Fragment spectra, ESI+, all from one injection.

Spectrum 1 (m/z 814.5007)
main peaks (10-100%): 59.0496 [C3H7O+], 87.0441 [C4H7O2+], 89.0597 [C4H9O2+], 103.0753 [C5H11O2+], 131.0703 [C6H11O3+], 133.0859, 175.0965 [C8H15O4+], 177.1121 [C8H17O4+]
other peaks (0-10%): 113.0597 [C6H9O2+], 219.1224 [C10H19O5+]
-> Likely formula C35H72O19 ([M+NH4]+, ion C35H76NO19+). This scan alone may not settle the call. Estimated probability 0.84. RT = 3.4 min.
Candidates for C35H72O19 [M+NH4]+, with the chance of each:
OCCOCCOCCOCCOCCOCCOCCOCCOCCOCCOCCOCCOCCOCCOCCOCCOCC(O)CO (in silico), p=6%
OCCOCCOCCOCCOCC(COCCOCCOCCO)(COCCOCCOCCOCCO)COCCOCCOCCOCCO, p=4%
something else, p=90%

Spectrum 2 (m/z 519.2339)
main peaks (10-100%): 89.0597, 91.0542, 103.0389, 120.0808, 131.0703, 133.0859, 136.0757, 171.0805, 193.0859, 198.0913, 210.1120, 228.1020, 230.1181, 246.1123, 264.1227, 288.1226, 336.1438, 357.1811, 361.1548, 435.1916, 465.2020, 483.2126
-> Formula candidates: C26H35N2O9+ (score 0.57, explains 100%). Assuming C26H35N2O9+: peaks explained: 483.2126 C26H31N2O7+, 465.2020 C26H29N2O6+, 435.1916 C25H27N2O5+, 357.1811 C20H25N2O4+, 336.1438 C17H22NO6+, 288.1226 C16H18NO4+, 264.1227 C14H18NO4+, 246.1123 C14H16NO3+, 230.1181 C14H16NO2+, 228.1020 C14H14NO2+, 210.1120 C11H16NO3+, 198.0913 C13H12NO+, 193.0859 C11H13O3+, 171.0805 C12H11O+, 136.0757 C8H10NO+, 131.0703 C6H11O3+, 120.0808 C8H10N+, 103.0389 C4H7O3+, 91.0542 C7H7+, 89.0597 C4H9O2+. Mass differences fit 2 H2O to 483.2126, 3 H2O to 465.2020, C6H10O5 to 357.1811. RT = 3.3 min

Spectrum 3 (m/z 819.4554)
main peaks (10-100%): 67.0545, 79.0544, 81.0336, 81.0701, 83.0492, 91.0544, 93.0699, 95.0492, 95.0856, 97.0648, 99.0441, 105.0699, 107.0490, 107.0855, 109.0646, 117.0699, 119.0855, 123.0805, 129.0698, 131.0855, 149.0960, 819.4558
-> Small ions: 131.0855 C10H11+, 129.0698 C10H9+, 119.0855 C9H11+, 117.0699 C9H9+, 107.0855 C8H11+, 105.0699 C8H9+, 99.0441 C5H7O2+, 95.0856 C7H11+, 93.0699 C7H9+, 91.0544 C7H7+, 83.0492 C5H7O+, 81.0701 C6H9+, 81.0336 C5H5O+, 79.0544 C6H7+, 67.0545 C5H7+. RT = 3.4 min

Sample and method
Organism: Homo sapiens
Instrument: Q Exactive
Study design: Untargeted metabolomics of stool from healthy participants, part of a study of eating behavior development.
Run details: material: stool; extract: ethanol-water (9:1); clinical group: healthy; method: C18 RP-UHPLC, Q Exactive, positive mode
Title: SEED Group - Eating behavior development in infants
